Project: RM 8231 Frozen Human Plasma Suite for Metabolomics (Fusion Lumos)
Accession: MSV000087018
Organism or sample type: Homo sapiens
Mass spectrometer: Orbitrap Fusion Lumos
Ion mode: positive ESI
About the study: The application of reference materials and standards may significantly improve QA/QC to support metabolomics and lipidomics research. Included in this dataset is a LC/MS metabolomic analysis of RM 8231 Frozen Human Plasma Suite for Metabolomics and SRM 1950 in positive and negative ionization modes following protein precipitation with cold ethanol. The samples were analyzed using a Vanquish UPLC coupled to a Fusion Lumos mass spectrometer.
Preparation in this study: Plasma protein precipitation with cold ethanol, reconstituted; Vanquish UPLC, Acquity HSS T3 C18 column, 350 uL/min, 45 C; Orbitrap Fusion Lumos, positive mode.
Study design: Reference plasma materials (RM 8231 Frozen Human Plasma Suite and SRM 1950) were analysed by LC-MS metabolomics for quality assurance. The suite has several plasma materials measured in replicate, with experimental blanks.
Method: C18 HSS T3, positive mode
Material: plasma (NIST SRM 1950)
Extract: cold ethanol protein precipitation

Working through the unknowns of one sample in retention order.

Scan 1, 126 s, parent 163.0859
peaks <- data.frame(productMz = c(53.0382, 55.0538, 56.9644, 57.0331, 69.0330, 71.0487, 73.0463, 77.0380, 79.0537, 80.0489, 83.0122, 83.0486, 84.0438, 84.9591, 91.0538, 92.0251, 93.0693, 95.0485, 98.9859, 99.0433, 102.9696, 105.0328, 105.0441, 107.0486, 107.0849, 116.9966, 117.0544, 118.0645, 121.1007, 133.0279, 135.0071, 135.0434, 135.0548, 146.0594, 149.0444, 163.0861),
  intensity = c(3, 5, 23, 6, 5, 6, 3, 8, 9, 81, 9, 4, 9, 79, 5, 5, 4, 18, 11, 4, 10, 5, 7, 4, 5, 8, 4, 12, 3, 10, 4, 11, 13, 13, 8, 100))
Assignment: Tentatively demethylcotinine, O=C1CCC(c2cccnc2)N1 (C9H10N2O, [M+H]+).
Peaks: 163.0861 C9H11N2O+ (precursor); 146.0594 C9H8NO+; 135.0548 C7H7N2O+; 118.0645 C8H8N+; 107.0849 C8H11+; 107.0486 C7H7O+; 105.0441 C6H5N2+; 105.0328 C7H5O+; 95.0485 C6H7O+; 93.0693 C7H9+; 91.0538 C7H7+; 84.0438 C4H6NO+; 83.0486 C5H7O+; 80.0489 C5H6N+; 79.0537 C6H7+; 77.0380 C6H5+; 71.0487 C4H7O+; 69.0330 C4H5O+; 57.0331 C3H5O+; 55.0538 C4H7+
Ranked candidates: demethylcotinine, O=C1CCC(c2cccnc2)N1 as [M+H]+ 0.65; 4-amino-4-pyridin-3-ylbutanoic acid, NC(CCC(=O)O)c1cccnc1 as [M+H-H2O]+ 0.07; not listed 0.28

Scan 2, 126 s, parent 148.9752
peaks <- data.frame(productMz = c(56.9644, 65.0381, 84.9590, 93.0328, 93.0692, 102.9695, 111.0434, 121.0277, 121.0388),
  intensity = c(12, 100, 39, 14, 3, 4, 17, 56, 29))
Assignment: Neutral losses: CH2O2 + H2O to 84.9590.

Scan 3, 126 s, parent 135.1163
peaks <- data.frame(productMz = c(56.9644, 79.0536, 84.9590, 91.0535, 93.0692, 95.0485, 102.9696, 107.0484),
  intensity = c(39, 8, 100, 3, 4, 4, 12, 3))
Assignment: Ion formula probably C10H15+. This ion alone may not settle the call. Much of the strong signal is not assigned to this ion.
